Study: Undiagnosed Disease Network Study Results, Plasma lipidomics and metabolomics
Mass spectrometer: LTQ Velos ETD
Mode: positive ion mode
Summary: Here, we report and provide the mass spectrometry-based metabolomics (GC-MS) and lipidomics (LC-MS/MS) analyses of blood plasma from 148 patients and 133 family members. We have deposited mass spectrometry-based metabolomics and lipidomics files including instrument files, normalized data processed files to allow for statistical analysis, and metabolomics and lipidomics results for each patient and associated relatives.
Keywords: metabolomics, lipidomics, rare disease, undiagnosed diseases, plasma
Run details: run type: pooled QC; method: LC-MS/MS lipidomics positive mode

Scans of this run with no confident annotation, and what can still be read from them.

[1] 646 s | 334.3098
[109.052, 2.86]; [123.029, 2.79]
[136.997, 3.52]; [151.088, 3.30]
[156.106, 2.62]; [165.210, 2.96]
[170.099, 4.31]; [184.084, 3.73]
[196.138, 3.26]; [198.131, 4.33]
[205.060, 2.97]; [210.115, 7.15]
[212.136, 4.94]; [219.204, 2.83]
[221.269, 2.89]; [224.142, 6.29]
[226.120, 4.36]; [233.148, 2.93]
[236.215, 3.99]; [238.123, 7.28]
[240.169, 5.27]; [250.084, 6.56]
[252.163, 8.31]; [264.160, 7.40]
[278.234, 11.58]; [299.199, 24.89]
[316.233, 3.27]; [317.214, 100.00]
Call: Tentative composition C22H40NO+. Much of the strong signal is not assigned to this ion.

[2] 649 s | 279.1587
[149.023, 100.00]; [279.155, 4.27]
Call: C16H23O4+; most likely C16H22O4 as [M+H]+. No structure assigned. Likely class: Benzene and substituted derivatives. Estimated probability 0.86.
Ranked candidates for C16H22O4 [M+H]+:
- 32% Dibutyl phthalate, CCCCOC(=O)c1ccccc1C(=O)OCCCC
- 6% Octyl hydrogen phthalate, CCCCCCCCOC(=O)c1ccccc1C(=O)O
- 5% Diisobutyl phthalate, CC(C)COC(=O)c1ccccc1C(=O)OCC(C)C
- 57% not listed
Annotated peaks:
- 149.023 C8H5O3+

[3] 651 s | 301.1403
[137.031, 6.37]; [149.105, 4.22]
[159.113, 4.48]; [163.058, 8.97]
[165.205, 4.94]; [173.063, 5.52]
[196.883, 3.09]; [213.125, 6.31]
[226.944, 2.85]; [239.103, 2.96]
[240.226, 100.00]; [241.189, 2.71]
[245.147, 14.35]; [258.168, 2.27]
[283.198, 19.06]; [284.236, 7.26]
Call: Tentative composition C16H22NaO4+. This scan alone may not settle the call.

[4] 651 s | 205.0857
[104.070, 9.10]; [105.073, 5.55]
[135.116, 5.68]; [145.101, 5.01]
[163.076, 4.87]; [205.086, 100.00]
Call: Tentative composition C12H13O3+. This scan alone may not settle the call.

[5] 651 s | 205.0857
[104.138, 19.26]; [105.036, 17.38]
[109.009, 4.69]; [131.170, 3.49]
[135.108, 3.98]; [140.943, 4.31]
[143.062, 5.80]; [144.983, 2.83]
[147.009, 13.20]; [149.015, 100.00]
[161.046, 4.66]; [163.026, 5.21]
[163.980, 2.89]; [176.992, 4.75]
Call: Tentative composition C12H13O3+. This scan alone may not settle the call. Much of the strong signal is not assigned to this ion.

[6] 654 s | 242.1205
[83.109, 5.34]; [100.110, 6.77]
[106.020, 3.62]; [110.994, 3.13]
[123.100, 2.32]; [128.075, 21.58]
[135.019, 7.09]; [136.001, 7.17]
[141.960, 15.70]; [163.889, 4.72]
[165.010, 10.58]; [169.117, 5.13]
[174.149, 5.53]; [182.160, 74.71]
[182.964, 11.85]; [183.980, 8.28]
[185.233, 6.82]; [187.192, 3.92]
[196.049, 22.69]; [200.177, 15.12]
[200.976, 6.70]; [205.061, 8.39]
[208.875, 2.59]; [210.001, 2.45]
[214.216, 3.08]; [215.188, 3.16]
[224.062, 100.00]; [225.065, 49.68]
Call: Tentative composition C12H20NO2S+. This scan alone may not settle the call. Much of the strong signal is not assigned to this ion.

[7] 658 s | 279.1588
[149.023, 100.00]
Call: C16H23O4+; most likely C16H22O4 as [M+H]+. No structure assigned. Likely class: Benzene and substituted derivatives. Estimated probability 0.77.
Ranked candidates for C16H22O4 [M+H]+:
- 28% Dibutyl phthalate, CCCCOC(=O)c1ccccc1C(=O)OCCCC
- 7% Diisobutyl phthalate, CC(C)COC(=O)c1ccccc1C(=O)OCC(C)C
- 5% Octyl hydrogen phthalate, CCCCCCCCOC(=O)c1ccccc1C(=O)O
- 5% MEHP, CCCCC(CC)COC(=O)c1ccccc1C(=O)O
- 55% not listed
Annotated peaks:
- 149.023 C8H5O3+

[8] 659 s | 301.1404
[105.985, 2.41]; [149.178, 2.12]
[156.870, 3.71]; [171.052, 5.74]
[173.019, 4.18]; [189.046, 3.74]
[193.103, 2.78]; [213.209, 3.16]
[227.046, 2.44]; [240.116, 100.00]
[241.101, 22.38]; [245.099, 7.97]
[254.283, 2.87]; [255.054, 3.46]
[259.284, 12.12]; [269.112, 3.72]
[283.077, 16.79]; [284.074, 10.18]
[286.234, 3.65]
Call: Tentative composition C16H22NaO4+. This scan alone may not settle the call.

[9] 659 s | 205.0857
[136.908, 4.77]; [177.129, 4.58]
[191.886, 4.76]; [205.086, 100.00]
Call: Tentative composition C12H13O3+. This scan alone may not settle the call.

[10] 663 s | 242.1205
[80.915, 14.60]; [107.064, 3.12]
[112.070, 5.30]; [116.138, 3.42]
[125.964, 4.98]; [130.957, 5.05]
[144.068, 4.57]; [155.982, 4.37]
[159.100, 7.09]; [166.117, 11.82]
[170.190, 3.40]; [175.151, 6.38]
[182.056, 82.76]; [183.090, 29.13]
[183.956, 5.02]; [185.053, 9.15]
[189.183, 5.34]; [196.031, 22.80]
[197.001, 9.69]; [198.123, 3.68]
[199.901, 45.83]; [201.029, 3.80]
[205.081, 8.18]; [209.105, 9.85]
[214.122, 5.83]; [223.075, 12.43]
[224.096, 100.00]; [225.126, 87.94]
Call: Tentative composition C12H20NO2S+. This scan alone may not settle the call. Much of the strong signal is not assigned to this ion.

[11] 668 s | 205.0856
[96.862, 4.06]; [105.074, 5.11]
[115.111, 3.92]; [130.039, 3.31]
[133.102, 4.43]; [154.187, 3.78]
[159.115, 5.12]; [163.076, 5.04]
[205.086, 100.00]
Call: Ion formula C12H13O3+; adduct and structure open. This scan alone may not settle the call.

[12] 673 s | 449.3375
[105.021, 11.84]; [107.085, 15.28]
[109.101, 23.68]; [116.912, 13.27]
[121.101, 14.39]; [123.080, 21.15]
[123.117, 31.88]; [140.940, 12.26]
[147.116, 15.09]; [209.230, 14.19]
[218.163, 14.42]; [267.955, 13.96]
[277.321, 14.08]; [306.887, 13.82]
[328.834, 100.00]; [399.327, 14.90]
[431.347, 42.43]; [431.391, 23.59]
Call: Tentative composition C26H45N2O4+. This scan alone may not settle the call.

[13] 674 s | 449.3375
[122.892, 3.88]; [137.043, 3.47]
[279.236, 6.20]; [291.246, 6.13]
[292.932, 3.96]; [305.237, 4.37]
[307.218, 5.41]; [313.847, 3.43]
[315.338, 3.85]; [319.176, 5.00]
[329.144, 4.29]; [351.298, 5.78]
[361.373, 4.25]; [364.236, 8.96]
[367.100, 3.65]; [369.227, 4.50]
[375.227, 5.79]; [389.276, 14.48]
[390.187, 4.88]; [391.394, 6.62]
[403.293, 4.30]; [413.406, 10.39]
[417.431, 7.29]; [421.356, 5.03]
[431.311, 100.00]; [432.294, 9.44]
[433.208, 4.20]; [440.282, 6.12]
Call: Tentative composition C26H45N2O4+. This scan alone may not settle the call. Much of the strong signal is not assigned to this ion.

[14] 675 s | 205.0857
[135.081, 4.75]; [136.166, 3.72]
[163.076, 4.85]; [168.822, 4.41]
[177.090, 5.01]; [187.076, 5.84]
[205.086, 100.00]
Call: C12H13O3+; most likely C12H12O3 as [M+H]+. No structure assigned. Estimated probability 0.72.
Ranked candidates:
- 6% 7,8-dihydroxy-3,5,7-trimethyl-8H-isochromen-6-one, CC1=CC2=C(C)C(=O)C(C)(O)C(O)C2=CO1 as [M+H-H2O]+
- 5% 1-(6-methoxy-2H-chromen-3-yl)ethanone, COc1ccc2c(c1)C=C(C(C)=O)CO2 as [M+H]+
- 3% 1-(5-methoxy-7-methyl-1-benzofuran-3-yl)ethanone, COc1cc(C)c2occ(C(C)=O)c2c1 as [M+H]+
- 86% not listed
Annotated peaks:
- 205.086 C12H13O3+ precursor
- 187.076 C12H11O2+ loss of H2O
- 177.090 C11H13O2+ loss of CO
- 163.076 C10H11O2+ loss of C2H2O
- 135.081 C9H11O+ loss of C3H2O2

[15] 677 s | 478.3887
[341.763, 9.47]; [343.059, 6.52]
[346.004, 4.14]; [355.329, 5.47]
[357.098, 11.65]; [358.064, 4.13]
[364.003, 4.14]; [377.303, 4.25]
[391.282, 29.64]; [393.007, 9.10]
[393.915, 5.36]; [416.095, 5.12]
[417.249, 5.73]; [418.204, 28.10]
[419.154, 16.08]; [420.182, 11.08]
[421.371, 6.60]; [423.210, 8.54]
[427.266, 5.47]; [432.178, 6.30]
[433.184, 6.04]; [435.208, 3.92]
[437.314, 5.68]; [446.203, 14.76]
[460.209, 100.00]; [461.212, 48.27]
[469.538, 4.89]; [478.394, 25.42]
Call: Tentative composition C29H52NO4+. This scan alone may not settle the call. Much of the strong signal is not assigned to this ion.

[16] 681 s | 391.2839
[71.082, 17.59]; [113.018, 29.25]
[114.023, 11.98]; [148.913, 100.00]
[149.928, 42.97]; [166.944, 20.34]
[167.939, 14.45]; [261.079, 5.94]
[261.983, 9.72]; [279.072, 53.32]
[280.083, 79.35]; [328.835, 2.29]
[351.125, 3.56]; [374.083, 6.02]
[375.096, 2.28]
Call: Ion formula C24H39O4+; adduct and structure open. This scan alone may not settle the call. Much of the strong signal is not assigned to this ion.

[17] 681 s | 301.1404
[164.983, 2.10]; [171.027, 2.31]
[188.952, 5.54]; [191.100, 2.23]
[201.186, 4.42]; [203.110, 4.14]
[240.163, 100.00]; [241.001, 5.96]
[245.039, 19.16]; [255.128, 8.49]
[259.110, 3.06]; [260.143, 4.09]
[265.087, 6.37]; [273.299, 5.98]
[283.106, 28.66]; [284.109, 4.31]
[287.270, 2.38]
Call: Ion formula C16H22NaO4+; adduct and structure open. Another ion of the same compound would help confirm this.

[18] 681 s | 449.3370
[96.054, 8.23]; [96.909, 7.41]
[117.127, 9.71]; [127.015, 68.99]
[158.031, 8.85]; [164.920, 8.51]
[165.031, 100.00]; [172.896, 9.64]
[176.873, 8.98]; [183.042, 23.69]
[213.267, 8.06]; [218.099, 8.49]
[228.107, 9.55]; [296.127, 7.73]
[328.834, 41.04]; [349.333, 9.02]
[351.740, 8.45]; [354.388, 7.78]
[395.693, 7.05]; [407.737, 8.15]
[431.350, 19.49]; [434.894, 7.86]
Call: Tentative composition C26H45N2O4+. This scan alone may not settle the call. Much of the strong signal is not assigned to this ion.

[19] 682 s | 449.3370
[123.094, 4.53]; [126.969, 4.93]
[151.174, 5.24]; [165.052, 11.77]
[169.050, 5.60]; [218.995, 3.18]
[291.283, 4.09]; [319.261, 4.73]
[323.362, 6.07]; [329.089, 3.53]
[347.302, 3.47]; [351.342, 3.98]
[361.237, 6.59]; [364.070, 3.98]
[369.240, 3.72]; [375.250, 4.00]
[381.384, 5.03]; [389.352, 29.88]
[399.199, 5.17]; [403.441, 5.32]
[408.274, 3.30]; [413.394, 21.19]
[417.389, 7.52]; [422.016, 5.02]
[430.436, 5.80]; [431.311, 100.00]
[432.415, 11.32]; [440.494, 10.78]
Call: Tentative composition C26H45N2O4+. This scan alone may not settle the call. Much of the strong signal is not assigned to this ion.
